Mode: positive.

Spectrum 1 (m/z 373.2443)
• [63.0167,5]
• [69.0413,5]
• [95.0913,5]
• [120.0825,10] [C8H10N+]
• [125.0380,6]
• [129.1027,6] [C6H13N2O+]
• [132.1025,30] [C6H14NO2+]
• [133.1038,7]
• [136.0770,9] [C8H10NO+]
• [138.0903,8] [C8H12NO+]
• [143.1190,31] [C7H15N2O+]
• [146.1881,5]
• [157.1345,100] [C8H17N2O+]
• [158.1366,8]
• [171.1145,15] [C8H15N2O2+]
• [179.1195,5] [C10H15N2O+]
• [185.1290,38] [C9H17N2O2+]
• [189.1253,40]
• [192.1122,5] [C10H14N3O+]
• [197.1292,6] [C10H17N2O2+]
• [201.1241,7] [C9H17N2O3+]
• [207.0802,5]
• [215.1394,12] [C10H19N2O3+]
• [241.0702,5]
• [242.1483,8] [C11H20N3O3+]
• [243.1257,7]
• [244.1043,6]
• [246.1316,10] [C11H20NO5+]
• [253.1020,6]
• [253.1874,5] [C9H25N4O4+]
• [302.2101,12]
• [303.2060,6] [C13H27N4O4+ loss of C4H6O]
• [312.1923,26] [C15H26N3O4+ loss of C2H7NO]
• [327.2099,6]
• [335.1572,5]
• [363.7066,5]
Result: Best ion formula, uncertain: C17H33N4O5+. Confidence 0.53. Observed at 3.8 min.

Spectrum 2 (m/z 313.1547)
• [91.0544,4]
• [103.0555,23] [C8H7+]
• [104.0580,3]
• [119.0776,3]
• [120.0815,100] [C8H10N+]
• [121.0843,11]
• [129.1029,3]
• [130.0678,5]
• [157.1361,3]
• [166.0847,7] [C9H12NO2+]
• [197.1272,2]
• [225.1694,2]
• [239.1266,3]
• [254.9266,2]
Result: Likely Phe-Phe, NC(Cc1ccccc1)C(=O)NC(Cc1ccccc1)C(=O)O or a close isomer (C18H20N2O3, [M+H]+). Confidence 0.85. Observed at 3.8 min.
Candidates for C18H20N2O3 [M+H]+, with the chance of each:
- Phe-Phe, NC(Cc1ccccc1)C(=O)NC(Cc1ccccc1)C(=O)O, p=85%
- other, p=15%

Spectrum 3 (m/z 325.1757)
• [108.0421,2]
• [108.0806,4] [C7H10N+]
• [110.0714,3]
• [120.0800,4] [C8H10N+]
• [122.0618,7] [C7H8NO+]
• [123.0466,3]
• [124.0761,3]
• [126.0913,31] [C7H12NO+]
• [127.0929,4]
• [129.1005,4]
• [136.0761,100] [C8H10NO+]
• [137.0603,17] [C8H9O2+]
• [137.0803,10]
• [138.0611,2]
• [153.1127,3]
• [156.0793,3]
• [164.0709,83] [C9H10NO2+]
• [165.0553,16] [C9H9O3+]
• [167.0909,2]
• [168.1106,2]
• [169.1282,2]
• [170.0597,3]
• [182.0823,39] [C9H12NO3+]
• [183.0838,5]
• [189.1239,2]
• [200.0932,7] [C9H14NO4+]
• [217.0999,3]
• [217.1206,3]
• [239.0765,4]
• [250.1046,3]
• [264.1302,2]
• [290.1399,3]
• [294.9146,2]
• [308.1534,2]
• [309.1438,3]
• [315.1374,3]
Result: Best ion formula, uncertain: C16H25N2O5+. The call may need more than this one scan. Confidence 0.66. Observed at 3.8 min.

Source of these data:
Organism: Homo sapiens
MS platform: maXis
Study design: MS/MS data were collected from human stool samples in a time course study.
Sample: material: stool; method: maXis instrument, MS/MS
Study: Human Stool Study from Human Stool
